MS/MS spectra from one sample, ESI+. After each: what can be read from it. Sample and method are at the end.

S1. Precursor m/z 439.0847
97.0268:27[C5H5O2+] 109.0987:40 121.0999:32[C9H13+] 127.0405:40 133.1007:28[C10H13+] 135.0789:34[C9H11O+] 145.0489:30[C6H9O4+] 153.1234:36 159.0036:38[C7H4NaO3+] 161.1317:30[C12H17+] 162.0513:28 170.1540:40 177.0553:31 189.1194:27 243.1637:28 287.0385:28[C11H11O9+ (C6H9NaO3 lost)] 289.0518:80[C9H14NaO9+ (C8H6O3 lost)] 297.1327:49 353.0808:56[C14H18NaO9+ (C3H2O3 lost)] 363.0699:53[C17H15O9+ (H5NaO3 lost)] 395.0934:74[C16H20NaO10+ (CO2 lost)] 395.1682:33 407.0587:156[C16H16NaO11+ (CH4O lost)] 408.0595:47 437.1431:65 437.1826:33 437.2061:32 439.0852:999[C17H20NaO12+ precursor]
-> Ion formula probably C17H20NaO12+. This scan alone may not settle the call. Estimated probability 0.81. RT = 139 s

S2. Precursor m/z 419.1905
85.0276:289[C4H5O2+] 95.0847:420[C7H11+] 97.0272:403[C5H5O2+] 105.0161:237 109.0284:140[C6H5O2+] 109.1000:277[C8H13+] 113.0959:282[C7H13O+] 123.1172:222[C9H15+] 127.0383:907[C6H7O3+] 133.1022:124 135.1175:249 137.0222:113[C7H5O3+] 145.0487:891[C6H9O4+] 151.1125:352 153.1264:652[C10H17O+] 155.1434:146 159.0285:309[C6H7O5+] 169.0506:162 169.1225:999[C10H17O2+] 171.1373:196[C10H19O2+] 176.0678:110 213.0365:104 231.0491:201[C9H11O7+ (C10H20O3 lost)] 243.1552:170 249.0583:144[C9H13O8+ (C10H18O2 lost)] 379.0938:155 417.1777:141 419.1904:609[C19H31O10+ precursor]
-> C19H31O10+; most likely C19H30O10 as [M+H]+. No structure assigned. This scan alone may not settle the call. Estimated probability 0.71. RT = 140 s

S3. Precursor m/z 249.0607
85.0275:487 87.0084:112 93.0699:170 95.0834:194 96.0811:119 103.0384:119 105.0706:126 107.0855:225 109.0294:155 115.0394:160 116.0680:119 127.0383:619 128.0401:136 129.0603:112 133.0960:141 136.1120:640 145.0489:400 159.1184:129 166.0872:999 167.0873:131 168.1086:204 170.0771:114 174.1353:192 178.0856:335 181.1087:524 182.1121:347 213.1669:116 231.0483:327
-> Ion formula probably C9H13O8+. Much of the strong signal is not assigned to this ion. RT = 140 s

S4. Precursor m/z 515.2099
119.0848:51[C9H11+] 145.1002:59[C11H13+] 157.0980:37 159.1162:54[C12H15+] 161.0957:118[C11H13O+] 173.1324:47[C13H17+] 185.1280:42 189.0889:43[C12H13O2+] 201.1264:63[C14H17O+] 203.1080:38 211.1125:43 219.1328:38 229.1252:66 247.1323:999[C15H19O3+] 248.1355:149 249.1434:45[C13H22NaO3+] 259.0963:102[C15H15O4+] 265.1437:125[C15H21O4+] 267.1560:39 391.1757:66 409.1849:208[C21H29O8+ (CH7NaO4 lost)] 410.1903:54 429.2095:68 471.2204:172[C21H36NaO10+ (CO2 lost)] 472.2257:47 473.2354:36 513.1953:131 515.2109:698[C22H36NaO12+ precursor]
-> Ion formula probably C22H36NaO12+. Estimated probability 0.51. RT = 142 s

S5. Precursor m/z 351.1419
93.0713:53 107.0851:82[C8H11+] 119.0849:42[C9H11+] 126.9980:251 130.0852:124 133.0996:68[C10H13+] 147.0796:47[C10H11O+] 151.0737:61[C9H11O2+] 152.0580:33 157.0691:35 160.0781:38 161.1327:34 191.0587:38 207.0623:68[C9H12NaO4+ (C7H12O3 lost)] 231.1437:37 247.0726:40 247.1308:999 248.1321:53 257.7633:41 265.1411:84 271.0587:40 288.1243:33 298.0720:34 332.0725:35 332.1531:45 334.0832:44 349.1391:255 351.1419:660[C16H24NaO7+ precursor]
-> Ion formula probably C16H24NaO7+. This scan alone may not settle the call. Estimated probability 0.81. RT = 142 s

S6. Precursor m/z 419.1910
85.0276:272[C4H5O2+] 95.0843:125[C7H11+] 97.0283:147[C5H5O2+] 105.0177:190[C3H5O4+] 109.0287:162[C6H5O2+] 109.1005:108[C8H13+] 113.0955:335[C7H13O+] 123.1153:84[C9H15+] 127.0381:538[C6H7O3+] 135.1160:105[C10H15+] 145.0493:380[C6H9O4+] 151.1105:269[C10H15O+] 153.0551:72 153.1273:417[C10H17O+] 154.1291:99 155.1423:278[C10H19O+] 159.0282:188[C6H7O5+] 169.1219:999[C10H17O2+] 170.1253:99 171.1365:245[C10H19O2+] 176.0697:303 188.0667:113 231.0508:169 242.1150:208[C12H18O5+•] 260.1284:107 379.0993:130 417.1728:78 419.1913:463[C19H31O10+ precursor]
-> Ion formula probably C19H31O10+. This scan alone may not settle the call. Estimated probability 0.72. RT = 142 s

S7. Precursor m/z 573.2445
121.0979:27 127.0376:21[C6H7O3+] 135.0802:19[C9H11O+] 147.0455:40 160.0732:78 167.0681:31 175.0379:51[C10H7O3+] 177.0548:27[C10H9O3+] 182.0775:20 205.1296:27 207.0652:194[C11H11O4+] 207.1353:21 229.0836:28[C14H13O3+] 233.1142:19 234.1102:25[C13H16NO3+] 241.0682:34[C11H13O6+] 243.1740:21[C17H23O+] 327.1574:23[C20H23O4+] 345.2389:36[C22H33O3+] 349.1422:52[C22H21O4+] 366.1360:47[C14H24NO10+] 557.2223:21 569.3193:23 570.2117:23 570.3173:314 571.2511:26 571.3160:48 573.2435:999[C29H37N2O10+ precursor]
-> Ion formula probably C29H37N2O10+. This scan alone may not settle the call. Estimated probability 0.73. RT = 143 s

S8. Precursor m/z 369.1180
97.0265:70 99.0795:61[C6H11O+] 131.0838:51[C10H11+] 147.0443:238[C9H7O2+] 149.0955:56[C10H13O+] 160.0390:93 164.0471:53 173.1192:92 174.0605:54 175.0392:610[C10H7O3+ (C7H14O6 lost)] 177.0537:77[C10H9O3+ (C7H12O6 lost)] 178.0537:62 185.1125:179 191.1449:59 203.0525:65 205.0459:63 206.0731:74 207.0649:999[C11H11O4+ (C6H10O5 lost)] 208.0685:107 209.0797:56[C11H13O4+ (C6H8O5 lost)] 209.1513:49 210.1438:55 231.0497:49[C9H11O7+ (C8H10O2 lost)] 292.0854:76 336.1216:69 351.1016:111 367.2023:58 369.1159:64[C17H21O9+ precursor]
-> C17H21O9+; most likely C17H20O9 as [M+H]+. No structure assigned. Estimated probability 0.84. RT = 144 s

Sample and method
Sample origin: Citrus sinensis
Mass spectrometer: maXis 4G
Preparation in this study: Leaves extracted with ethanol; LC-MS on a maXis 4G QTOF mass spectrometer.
Method: maXis 4G LC-MS
Material: leaf
Extract: ethanol
Title: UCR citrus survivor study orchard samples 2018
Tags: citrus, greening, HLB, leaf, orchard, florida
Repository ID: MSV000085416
